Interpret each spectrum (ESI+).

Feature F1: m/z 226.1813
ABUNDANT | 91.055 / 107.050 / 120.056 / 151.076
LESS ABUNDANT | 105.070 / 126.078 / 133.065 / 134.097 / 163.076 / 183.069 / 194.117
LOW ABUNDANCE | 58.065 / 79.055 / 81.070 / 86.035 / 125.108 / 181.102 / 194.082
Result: Tentative composition C13H24NO2+. This scan alone may not settle the call. Observed at 12.8 min.

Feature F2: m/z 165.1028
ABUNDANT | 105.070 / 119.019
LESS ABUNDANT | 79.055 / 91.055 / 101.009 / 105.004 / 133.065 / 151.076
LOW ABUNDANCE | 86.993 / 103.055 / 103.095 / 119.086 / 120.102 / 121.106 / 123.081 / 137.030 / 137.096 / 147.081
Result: Ion formula C9H13N2O+; adduct and structure open. This scan alone may not settle the call. Observed at 12.9 min.

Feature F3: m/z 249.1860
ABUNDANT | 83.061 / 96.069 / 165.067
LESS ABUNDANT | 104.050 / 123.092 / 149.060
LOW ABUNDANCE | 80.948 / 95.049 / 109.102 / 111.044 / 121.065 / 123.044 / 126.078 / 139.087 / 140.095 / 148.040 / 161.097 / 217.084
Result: Fragments with one fitting formula: 123.044 C7H7O2+, 121.065 C8H9O+. Observed at 12.9 min.

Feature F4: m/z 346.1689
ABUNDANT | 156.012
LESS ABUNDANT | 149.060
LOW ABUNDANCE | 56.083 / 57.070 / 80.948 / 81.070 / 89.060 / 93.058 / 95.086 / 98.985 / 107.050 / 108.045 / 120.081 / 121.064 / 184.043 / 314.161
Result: Fragments with one fitting formula: 108.045 C6H6NO+, 95.086 C7H11+, 89.060 C4H9O2+, 81.070 C6H9+, 57.070 C4H9+. Candidate ion formulas, none certain: C16H28NO5S+ (score 0.24, explains 76%). Observed at 13.0 min.

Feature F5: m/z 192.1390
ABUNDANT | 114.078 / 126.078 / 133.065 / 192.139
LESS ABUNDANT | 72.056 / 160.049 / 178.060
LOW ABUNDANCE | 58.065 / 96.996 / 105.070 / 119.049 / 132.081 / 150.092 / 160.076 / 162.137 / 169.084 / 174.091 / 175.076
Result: Tentative composition C12H18NO+. Observed at 13.0 min.

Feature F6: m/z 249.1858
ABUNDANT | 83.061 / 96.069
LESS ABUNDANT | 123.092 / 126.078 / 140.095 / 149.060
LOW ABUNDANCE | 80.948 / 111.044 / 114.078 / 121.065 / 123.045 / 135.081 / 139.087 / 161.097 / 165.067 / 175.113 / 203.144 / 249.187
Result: Tentative composition C16H25O2+. The call may need more than this one scan. Observed at 13.0 min.

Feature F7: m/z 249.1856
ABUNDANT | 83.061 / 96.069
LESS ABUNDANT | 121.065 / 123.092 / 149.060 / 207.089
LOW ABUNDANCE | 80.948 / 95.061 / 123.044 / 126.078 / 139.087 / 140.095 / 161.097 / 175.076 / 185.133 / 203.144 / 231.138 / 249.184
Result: Tentative composition C16H25O2+. The call may need more than this one scan. Observed at 13.1 min.

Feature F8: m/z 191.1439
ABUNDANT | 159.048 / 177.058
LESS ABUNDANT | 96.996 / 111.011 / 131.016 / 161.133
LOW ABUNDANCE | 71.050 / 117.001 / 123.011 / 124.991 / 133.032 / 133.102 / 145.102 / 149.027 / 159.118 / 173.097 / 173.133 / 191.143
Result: Tentative composition C13H19O+. Much of the strong signal is not assigned to this ion. Observed at 13.0 min.

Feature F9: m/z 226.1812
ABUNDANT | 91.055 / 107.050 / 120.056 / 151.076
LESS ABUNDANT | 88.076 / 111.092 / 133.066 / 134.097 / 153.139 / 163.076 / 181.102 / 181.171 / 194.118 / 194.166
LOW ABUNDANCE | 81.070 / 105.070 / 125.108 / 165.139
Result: Ion formula C13H24NO2+; adduct and structure open. This scan alone may not settle the call. Observed at 13.0 min.

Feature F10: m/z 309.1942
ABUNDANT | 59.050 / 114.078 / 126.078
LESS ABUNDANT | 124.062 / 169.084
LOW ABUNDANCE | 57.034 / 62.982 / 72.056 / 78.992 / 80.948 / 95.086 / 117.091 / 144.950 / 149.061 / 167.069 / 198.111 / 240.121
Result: Fragments with one fitting formula: 117.091 C6H13O2+, 72.056 C2H6N3+, 59.050 C3H7O+, 57.034 C3H5O+. Observed at 12.9 min.

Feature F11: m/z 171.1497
ABUNDANT | 89.071 [C3H9N2O+] / 171.150 [precursor]
LESS ABUNDANT | 72.045 [C3H6NO+] / 83.086 [C6H11+]
LOW ABUNDANCE | 55.055 [C4H7+] / 69.070 [C5H9+] / 93.070 / 95.086 / 97.065 [C6H9O+] / 107.086 [C8H11+] / 109.102 / 111.044 / 111.081 [C7H11O+] / 126.077 / 135.117 / 139.041 / 139.076 / 139.131
Result: C9H19N2O+; most likely C9H18N2O as [M+H]+. No structure assigned. (p = 0.88). Observed at 13.0 min.
Candidates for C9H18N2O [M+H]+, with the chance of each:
  3-Cyclohexyl-1,1-dimethylurea, CN(C)C(=O)NC1CCCCC1, p=0.47
  not listed, p=0.53

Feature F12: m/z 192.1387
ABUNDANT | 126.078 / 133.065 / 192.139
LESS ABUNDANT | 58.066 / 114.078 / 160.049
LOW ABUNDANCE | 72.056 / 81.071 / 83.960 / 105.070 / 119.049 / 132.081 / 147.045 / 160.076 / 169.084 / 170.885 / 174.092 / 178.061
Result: Tentative composition C12H18NO+. Observed at 13.0 min.

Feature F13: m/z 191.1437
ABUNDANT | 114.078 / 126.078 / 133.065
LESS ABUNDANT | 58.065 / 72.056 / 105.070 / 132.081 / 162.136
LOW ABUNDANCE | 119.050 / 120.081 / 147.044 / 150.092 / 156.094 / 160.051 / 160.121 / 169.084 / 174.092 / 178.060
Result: Tentative composition C13H19O+. The call may need more than this one scan. Much of the strong signal is not assigned to this ion. Observed at 12.9 min.

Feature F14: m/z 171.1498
ABUNDANT | 89.071 [C3H9N2O+] / 171.150 [precursor]
LESS ABUNDANT | 72.045 [C3H6NO+] / 83.086 [C6H11+]
LOW ABUNDANCE | 55.055 [C4H7+] / 69.070 [C5H9+] / 81.070 / 93.070 [C7H9+] / 95.086 / 97.065 [C6H9O+] / 107.086 / 109.958 / 111.044 / 111.081 [C7H11O+] / 126.078 / 135.117 / 139.040 / 139.132
Result: Tentatively 3-Cyclohexyl-1,1-dimethylurea, CN(C)C(=O)NC1CCCCC1 (C9H18N2O, [M+H]+). (p = 0.59). Observed at 13.1 min.
Candidates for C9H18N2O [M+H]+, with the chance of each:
  3-Cyclohexyl-1,1-dimethylurea, CN(C)C(=O)NC1CCCCC1, p=0.59
  not listed, p=0.41

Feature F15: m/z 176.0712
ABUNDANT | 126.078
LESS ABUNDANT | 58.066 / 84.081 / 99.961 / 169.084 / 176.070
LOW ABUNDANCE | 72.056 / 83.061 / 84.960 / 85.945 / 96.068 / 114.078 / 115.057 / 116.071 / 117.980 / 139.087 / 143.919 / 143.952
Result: Tentative composition C10H10NO2+. The call may need more than this one scan. Much of the strong signal is not assigned to this ion. Observed at 13.0 min.

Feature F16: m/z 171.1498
ABUNDANT | 89.071 [C3H9N2O+] / 171.150 [precursor]
LESS ABUNDANT | 72.045 [C3H6NO+] / 83.086 [C6H11+]
LOW ABUNDANCE | 55.055 [C4H7+] / 69.070 [C5H9+] / 81.070 / 93.070 [C7H9+] / 95.086 [C7H11+] / 97.065 [C6H9O+] / 107.086 [C8H11+] / 111.081 [C7H11O+] / 125.097 / 125.133 / 135.117 / 139.041 / 139.132 / 153.128
Result: Tentatively 3-Cyclohexyl-1,1-dimethylurea, CN(C)C(=O)NC1CCCCC1 (C9H18N2O, [M+H]+). (p = 0.60). Observed at 12.8 min.
Candidates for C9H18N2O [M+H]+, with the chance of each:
  3-Cyclohexyl-1,1-dimethylurea, CN(C)C(=O)NC1CCCCC1, p=0.60
  not listed, p=0.40

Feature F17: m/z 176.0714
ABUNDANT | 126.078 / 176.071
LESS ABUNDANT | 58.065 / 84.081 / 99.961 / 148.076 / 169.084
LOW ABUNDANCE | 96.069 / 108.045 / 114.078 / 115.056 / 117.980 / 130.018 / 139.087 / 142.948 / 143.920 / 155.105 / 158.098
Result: Neutral losses: CO to 148.076. Fragments with one fitting formula: 108.045 C6H6NO+. Observed at 12.9 min.

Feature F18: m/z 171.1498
ABUNDANT | 89.071 [C3H9N2O+] / 171.150 [precursor]
LESS ABUNDANT | 72.045 [C3H6NO+] / 83.086 [C6H11+] / 97.065 [C6H9O+]
LOW ABUNDANCE | 55.055 [C4H7+] / 69.070 [C5H9+] / 79.054 / 93.070 / 95.086 / 107.086 [C8H11+] / 109.958 / 111.044 / 111.081 [C7H11O+] / 126.078 / 139.076 / 139.086 / 139.132
Result: Tentatively 3-Cyclohexyl-1,1-dimethylurea, CN(C)C(=O)NC1CCCCC1 (C9H18N2O, [M+H]+). (p = 0.63). Observed at 12.9 min.
Candidates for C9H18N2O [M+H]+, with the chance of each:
  3-Cyclohexyl-1,1-dimethylurea, CN(C)C(=O)NC1CCCCC1, p=0.63
  not listed, p=0.37

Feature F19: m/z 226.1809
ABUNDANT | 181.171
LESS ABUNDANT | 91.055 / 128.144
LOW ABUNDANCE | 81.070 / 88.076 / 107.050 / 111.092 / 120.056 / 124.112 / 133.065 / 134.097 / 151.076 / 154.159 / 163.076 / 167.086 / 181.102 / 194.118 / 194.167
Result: Ion formula C13H24NO2+; adduct and structure open. This scan alone may not settle the call. Much of the strong signal is not assigned to this ion. Observed at 13.1 min.

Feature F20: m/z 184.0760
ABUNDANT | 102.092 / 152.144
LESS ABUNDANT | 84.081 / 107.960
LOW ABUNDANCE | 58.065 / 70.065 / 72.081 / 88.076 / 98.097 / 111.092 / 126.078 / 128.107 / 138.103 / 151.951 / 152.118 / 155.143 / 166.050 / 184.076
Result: Fragments with one fitting formula: 111.092 C6H11N2+, 88.076 C4H10NO+, 58.065 C3H8N+. Observed at 12.9 min.

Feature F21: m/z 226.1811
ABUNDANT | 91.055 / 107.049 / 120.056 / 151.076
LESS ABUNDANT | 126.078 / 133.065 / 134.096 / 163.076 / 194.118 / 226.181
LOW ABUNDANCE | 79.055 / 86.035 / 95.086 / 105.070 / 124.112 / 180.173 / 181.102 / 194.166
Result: Ion formula C13H24NO2+; adduct and structure open. This scan alone may not settle the call. Observed at 12.9 min.

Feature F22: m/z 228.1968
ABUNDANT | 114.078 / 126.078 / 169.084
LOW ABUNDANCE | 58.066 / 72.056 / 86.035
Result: Tentative composition C13H26NO2+. This scan alone may not settle the call. Much of the strong signal is not assigned to this ion. Observed at 12.8 min.

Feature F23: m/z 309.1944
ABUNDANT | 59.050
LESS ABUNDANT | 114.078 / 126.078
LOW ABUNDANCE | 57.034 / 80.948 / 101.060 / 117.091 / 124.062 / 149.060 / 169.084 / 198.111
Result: Fragments with one fitting formula: 117.091 C6H13O2+, 59.050 C3H7O+, 57.034 C3H5O+. Observed at 13.1 min.

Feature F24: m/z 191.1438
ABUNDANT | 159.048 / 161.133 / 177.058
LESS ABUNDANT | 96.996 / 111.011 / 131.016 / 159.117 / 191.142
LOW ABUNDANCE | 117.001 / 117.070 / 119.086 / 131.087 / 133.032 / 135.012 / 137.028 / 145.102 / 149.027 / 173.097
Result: Tentative composition C13H19O+. Much of the strong signal is not assigned to this ion. Observed at 12.8 min.

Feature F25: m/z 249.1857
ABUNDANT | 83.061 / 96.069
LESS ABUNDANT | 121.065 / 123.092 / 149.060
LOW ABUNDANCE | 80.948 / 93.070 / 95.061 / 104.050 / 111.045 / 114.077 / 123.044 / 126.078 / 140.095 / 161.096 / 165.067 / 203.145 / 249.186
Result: Tentative composition C16H25O2+. The call may need more than this one scan. Observed at 13.0 min.

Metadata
MS platform: Q Exactive
Preparation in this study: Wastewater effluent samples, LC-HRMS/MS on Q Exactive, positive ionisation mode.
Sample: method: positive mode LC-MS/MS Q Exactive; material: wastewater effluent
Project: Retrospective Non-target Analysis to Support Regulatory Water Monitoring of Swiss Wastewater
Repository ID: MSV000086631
